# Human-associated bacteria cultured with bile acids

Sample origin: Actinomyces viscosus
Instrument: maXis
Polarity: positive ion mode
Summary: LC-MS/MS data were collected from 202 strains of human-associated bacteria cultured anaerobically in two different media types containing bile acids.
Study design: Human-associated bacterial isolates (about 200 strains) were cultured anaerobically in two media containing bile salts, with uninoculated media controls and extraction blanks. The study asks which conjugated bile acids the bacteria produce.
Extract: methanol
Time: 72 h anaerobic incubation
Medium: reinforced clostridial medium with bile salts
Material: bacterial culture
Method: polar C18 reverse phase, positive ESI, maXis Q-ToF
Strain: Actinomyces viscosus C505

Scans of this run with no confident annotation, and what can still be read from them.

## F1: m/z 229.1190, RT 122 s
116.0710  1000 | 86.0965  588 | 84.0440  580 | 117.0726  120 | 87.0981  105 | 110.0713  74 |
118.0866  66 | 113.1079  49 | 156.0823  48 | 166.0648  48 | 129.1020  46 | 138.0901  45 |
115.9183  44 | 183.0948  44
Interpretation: Likely formula C10H16N2O4 ([M+H]+, ion C10H17N2O4+).
Fragment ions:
84.0440 C4H6NO+
86.0965 C5H12N+
113.1079 C6H13N2+
116.0710 C5H10NO2+
118.0866 C5H12NO2+
129.1020 C6H13N2O+

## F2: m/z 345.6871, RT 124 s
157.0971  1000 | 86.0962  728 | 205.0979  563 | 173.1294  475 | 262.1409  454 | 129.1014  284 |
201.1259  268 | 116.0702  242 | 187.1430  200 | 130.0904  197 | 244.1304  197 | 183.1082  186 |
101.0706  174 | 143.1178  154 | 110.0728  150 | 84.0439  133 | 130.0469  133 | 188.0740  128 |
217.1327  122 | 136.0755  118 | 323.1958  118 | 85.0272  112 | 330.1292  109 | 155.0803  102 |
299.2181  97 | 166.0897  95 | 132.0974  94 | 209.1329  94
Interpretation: Small ions: 116.0702 C5H10NO2+, 101.0706 C4H9N2O+, 86.0962 C5H12N+, 84.0439 C4H6NO+. Commonly read as 86.0962 (leucine or isoleucine immonium), though other structures fit. No confident formula. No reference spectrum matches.

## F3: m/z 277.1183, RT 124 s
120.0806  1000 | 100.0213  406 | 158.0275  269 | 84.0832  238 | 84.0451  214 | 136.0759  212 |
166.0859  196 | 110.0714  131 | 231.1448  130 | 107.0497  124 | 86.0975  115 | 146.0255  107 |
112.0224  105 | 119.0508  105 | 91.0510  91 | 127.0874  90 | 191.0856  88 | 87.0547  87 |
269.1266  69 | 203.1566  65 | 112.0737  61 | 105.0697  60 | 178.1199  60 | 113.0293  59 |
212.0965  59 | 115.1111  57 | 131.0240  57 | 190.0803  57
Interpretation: Likely formula C14H16N2O4 ([M+H]+, ion C14H17N2O4+).
Fragment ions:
84.0451 C4H6NO+
87.0547 C3H7N2O+
91.0510 C2H7N2O2+
105.0697 C8H9+
107.0497 C7H7O+
120.0806 C8H10N+
127.0874 C6H11N2O+
136.0759 C8H10NO+
166.0859 C9H12NO2+

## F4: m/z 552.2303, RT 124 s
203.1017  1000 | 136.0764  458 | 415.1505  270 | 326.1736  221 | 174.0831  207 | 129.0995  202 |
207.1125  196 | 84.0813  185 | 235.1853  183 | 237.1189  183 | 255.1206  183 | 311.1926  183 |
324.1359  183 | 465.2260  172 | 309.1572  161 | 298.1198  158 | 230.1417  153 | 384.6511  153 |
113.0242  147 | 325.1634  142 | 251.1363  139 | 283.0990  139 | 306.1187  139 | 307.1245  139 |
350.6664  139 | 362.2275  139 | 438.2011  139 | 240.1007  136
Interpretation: Likely formula C24H33N5O10 ([M+H]+, ion C24H34N5O10+). Class: Polypeptides. A better scan would help confirm this.
Fragment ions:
84.0813 C5H10N+
113.0242 C5H5O3+
136.0764 C8H10NO+
203.1017 C8H15N2O4+
207.1125 C11H15N2O2+
230.1417 C14H18N2O+•
237.1189 C7H17N4O5+
255.1206 C11H17N3O4+•
307.1245 C10H19N4O7+
311.1926 C11H27N4O6+
325.1634 C17H25O6+
415.1505 C21H23N2O7+
438.2011 C21H30N2O8+•
Structure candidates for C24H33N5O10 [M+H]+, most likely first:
CC(NC(=O)C(N)CC(=O)O)C(=O)NC(Cc1ccc(O)cc1)C(=O)N1CCCC1C(=O)NC(CO)C(=O)O 0.49
not listed 0.51

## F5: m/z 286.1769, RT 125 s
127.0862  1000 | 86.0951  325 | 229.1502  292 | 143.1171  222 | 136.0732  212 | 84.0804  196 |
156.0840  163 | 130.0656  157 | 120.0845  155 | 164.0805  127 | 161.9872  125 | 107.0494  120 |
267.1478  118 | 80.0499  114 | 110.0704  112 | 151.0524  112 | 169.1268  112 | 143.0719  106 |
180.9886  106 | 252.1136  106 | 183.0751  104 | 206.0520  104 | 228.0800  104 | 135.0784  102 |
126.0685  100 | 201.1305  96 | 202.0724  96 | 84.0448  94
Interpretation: Likely formula C13H23N3O4 ([M+H]+, ion C13H24N3O4+). A better scan would help confirm this.
Fragment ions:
80.0499 C5H6N+
84.0448 C4H6NO+
84.0804 C5H10N+
107.0494 C7H7O+
110.0704 C5H8N3+
127.0862 C6H11N2O+
130.0656 C9H8N+
135.0784 C7H9N3+•
143.0719 C10H9N+•
143.1171 C7H15N2O+
Structure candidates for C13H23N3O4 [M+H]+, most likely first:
Gly-Pro-Ile, CCC(C)C(NC(=O)C1CCCN1C(=O)CN)C(=O)O 0.11
Gly-Pro-Leu, CC(C)CC(NC(=O)C1CCCN1C(=O)CN)C(=O)O 0.07
not listed 0.82

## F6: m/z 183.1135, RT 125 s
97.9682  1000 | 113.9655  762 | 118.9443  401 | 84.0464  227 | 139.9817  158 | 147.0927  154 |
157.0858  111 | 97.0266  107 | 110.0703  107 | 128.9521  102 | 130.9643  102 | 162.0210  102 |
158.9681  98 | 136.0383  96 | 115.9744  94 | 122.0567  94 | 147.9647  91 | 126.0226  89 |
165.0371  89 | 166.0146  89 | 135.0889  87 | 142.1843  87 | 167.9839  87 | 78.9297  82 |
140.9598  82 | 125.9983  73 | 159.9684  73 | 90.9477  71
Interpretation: Tentative composition C9H15N2O2+. A better scan would help confirm this. Some main peaks are unassigned, so the spectrum may be mixed.

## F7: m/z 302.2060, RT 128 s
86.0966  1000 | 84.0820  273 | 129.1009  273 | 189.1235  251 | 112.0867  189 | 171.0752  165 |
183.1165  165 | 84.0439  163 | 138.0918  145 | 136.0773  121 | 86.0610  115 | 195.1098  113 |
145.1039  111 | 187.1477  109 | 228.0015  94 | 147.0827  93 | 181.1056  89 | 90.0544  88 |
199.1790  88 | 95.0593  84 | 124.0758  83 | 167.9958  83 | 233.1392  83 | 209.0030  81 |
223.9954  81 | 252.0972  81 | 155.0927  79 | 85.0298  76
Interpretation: Tentative composition C14H28N3O4+. A better scan would help confirm this.
Fragment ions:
84.0439 C4H6NO+
86.0966 C5H12N+
90.0544 C3H8NO2+
112.0867 C5H10N3+
124.0758 C7H10NO+
138.0918 C8H12NO+
189.1235 C8H17N2O3+
Structure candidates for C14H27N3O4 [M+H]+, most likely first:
Ile-Gly-Ile, CCC(C)C(N)C(=O)NCC(=O)NC(C(=O)O)C(C)CC 0.12
Ile-Leu-Gly, CCC(C)C(N)C(=O)NC(CC(C)C)C(=O)NCC(=O)O 0.05
Ile-Ile-Gly, CCC(C)C(N)C(=O)NC(C(=O)NCC(=O)O)C(C)CC 0.05
Leu-Ile-Gly, CCC(C)C(NC(=O)C(N)CC(C)C)C(=O)NCC(=O)O 0.04
not listed 0.74

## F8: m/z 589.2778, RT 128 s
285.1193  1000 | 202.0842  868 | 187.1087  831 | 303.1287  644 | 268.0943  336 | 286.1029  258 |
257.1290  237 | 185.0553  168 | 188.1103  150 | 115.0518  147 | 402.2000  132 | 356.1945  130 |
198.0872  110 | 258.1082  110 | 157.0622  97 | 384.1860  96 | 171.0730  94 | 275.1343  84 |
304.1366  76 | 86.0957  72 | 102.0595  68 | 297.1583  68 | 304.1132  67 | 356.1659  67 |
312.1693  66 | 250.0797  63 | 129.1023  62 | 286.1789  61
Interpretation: Small ions: 86.0957 C5H12N+. No confident formula. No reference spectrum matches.

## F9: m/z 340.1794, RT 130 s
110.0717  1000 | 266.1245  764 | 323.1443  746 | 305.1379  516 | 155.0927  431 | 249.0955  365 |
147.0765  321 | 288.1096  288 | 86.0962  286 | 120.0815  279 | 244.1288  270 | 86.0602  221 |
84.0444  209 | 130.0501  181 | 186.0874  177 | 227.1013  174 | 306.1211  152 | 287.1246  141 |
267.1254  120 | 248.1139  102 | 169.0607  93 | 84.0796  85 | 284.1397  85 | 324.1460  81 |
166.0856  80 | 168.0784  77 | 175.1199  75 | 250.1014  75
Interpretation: Small ions: 130.0501 C5H8NO3+, 120.0815 C8H10N+, 86.0962 C5H12N+, 86.0602 C4H8NO+, 84.0444 C4H6NO+. Commonly read as 120.0815 (phenylalanine immonium), 86.0962 (leucine or isoleucine immonium), 84.0444 (glutamate or glutamine fragment), though other structures fit. No confident formula. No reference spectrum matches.

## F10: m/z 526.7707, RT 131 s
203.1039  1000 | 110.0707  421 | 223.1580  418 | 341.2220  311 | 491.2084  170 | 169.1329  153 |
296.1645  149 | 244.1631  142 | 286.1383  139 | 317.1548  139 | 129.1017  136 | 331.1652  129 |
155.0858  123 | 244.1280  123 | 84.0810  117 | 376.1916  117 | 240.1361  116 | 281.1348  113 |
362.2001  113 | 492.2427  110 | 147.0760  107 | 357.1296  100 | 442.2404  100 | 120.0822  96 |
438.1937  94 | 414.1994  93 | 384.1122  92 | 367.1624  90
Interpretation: Small ions: 155.0858 C12H11+, 147.0760 C5H11N2O3+, 110.0707 C5H8N3+, 84.0810 C5H10N+. Commonly read as 110.0707 (histidine immonium), though other structures fit. No confident formula. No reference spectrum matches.

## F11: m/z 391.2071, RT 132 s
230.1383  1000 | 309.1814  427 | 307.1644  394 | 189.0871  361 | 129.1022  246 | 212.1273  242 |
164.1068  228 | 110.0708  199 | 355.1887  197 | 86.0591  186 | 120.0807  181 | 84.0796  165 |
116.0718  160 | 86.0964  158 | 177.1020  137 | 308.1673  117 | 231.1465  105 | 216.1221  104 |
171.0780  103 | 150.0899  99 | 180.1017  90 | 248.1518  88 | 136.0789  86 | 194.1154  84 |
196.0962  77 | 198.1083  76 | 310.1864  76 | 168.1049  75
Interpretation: Likely formula C17H30N2O8 ([M+H]+, ion C17H31N2O8+). A better scan would help confirm this.
Fragment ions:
86.0591 C4H8NO+
86.0964 C5H12N+
120.0807 C8H10N+
129.1022 C6H13N2O+
164.1068 C10H14NO+
177.1020 C10H13N2O+
180.1017 C10H14NO2+
189.0871 C7H13N2O4+
196.0962 C10H14NO3+
212.1273 C11H18NO3+
216.1221 C10H18NO4+
230.1383 C11H20NO4+
307.1644 C16H23N2O4+
309.1814 C16H25N2O4+
Structure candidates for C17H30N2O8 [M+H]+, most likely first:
CC(C)CC(NCC(=O)C(O)C(O)C(O)CO)C(=O)N1CCCC1C(=O)O (in silico) 0.14
not listed 0.86

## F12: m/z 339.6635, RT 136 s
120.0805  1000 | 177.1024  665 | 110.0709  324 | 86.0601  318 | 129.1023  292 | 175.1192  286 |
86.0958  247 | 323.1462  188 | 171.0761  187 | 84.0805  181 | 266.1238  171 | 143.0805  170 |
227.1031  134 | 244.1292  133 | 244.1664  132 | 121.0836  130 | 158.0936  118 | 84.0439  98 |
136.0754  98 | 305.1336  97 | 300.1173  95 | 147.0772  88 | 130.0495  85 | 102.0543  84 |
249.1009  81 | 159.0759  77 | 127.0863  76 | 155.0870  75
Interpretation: Small ions: 130.0495 C5H8NO3+, 120.0805 C8H10N+, 110.0709 C5H8N3+, 102.0543 C4H8NO2+, 86.0958 C5H12N+, 86.0601 C4H8NO+, 84.0805 C5H10N+, 84.0439 C4H6NO+. Commonly read as 120.0805 (phenylalanine immonium), 110.0709 (histidine immonium), 86.0958 (leucine or isoleucine immonium), though other structures fit. No confident formula. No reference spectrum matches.

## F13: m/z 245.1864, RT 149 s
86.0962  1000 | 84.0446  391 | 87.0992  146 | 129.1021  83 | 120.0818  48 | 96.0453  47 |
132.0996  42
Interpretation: Tentatively Leucylleucine, CC(C)CC(N)C(=O)NC(CC(C)C)C(=O)O or a related isomer (C12H24N2O3, [M+H]+). A better scan would help confirm this.
Fragment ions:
84.0446 C4H6NO+
86.0962 C5H12N+
96.0453 C5H6NO+
129.1021 C6H13N2O+
Structure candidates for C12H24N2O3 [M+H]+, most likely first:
Leucylleucine, CC(C)CC(N)C(=O)NC(CC(C)C)C(=O)O 0.24
H-Leu-Ile-OH, CCC(C)C(NC(=O)C(N)CC(C)C)C(=O)O 0.07
2-[[(2S)-2-amino-4-methylpentanoyl]amino]hexanoic acid, CCCCC(NC(=O)C(N)CC(C)C)C(=O)O 0.06
not listed 0.63

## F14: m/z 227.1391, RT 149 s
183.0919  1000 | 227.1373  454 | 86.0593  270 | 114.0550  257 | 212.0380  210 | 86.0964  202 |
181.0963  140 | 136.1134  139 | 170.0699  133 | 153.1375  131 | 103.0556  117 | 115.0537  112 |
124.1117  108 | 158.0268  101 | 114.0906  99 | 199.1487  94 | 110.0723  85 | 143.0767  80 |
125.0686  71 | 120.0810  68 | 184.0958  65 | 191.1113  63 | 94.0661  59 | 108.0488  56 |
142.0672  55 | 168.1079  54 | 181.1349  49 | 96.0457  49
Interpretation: Tentative composition C11H19N2O3+.

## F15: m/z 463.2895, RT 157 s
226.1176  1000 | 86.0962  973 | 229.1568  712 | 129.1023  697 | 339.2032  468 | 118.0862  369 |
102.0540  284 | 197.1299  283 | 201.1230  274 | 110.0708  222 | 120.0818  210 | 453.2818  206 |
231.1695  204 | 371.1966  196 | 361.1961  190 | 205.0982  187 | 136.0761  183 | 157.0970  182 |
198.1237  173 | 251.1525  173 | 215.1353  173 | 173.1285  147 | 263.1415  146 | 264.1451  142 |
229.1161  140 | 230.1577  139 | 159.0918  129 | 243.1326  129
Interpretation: Tentative composition C22H40N4NaO5+. This ion alone may not settle the call.
Fragment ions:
86.0962 C5H12N+
110.0708 C5H8N3+
118.0862 C5H12NO2+
129.1023 C6H13N2O+
136.0761 C8H10NO+
157.0970 C7H13N2O2+
159.0918 C10H11N2+
173.1285 C8H17N2O2+
198.1237 C9H16N3O2+
201.1230 C9H17N2O3+
215.1353 C8H20N2NaO3+
229.1161 C8H18N2NaO4+
229.1568 C14H22NaO+
231.1695 C11H23N2O3+
263.1415 C19H19O+
361.1961 C17H28N3NaO4+•
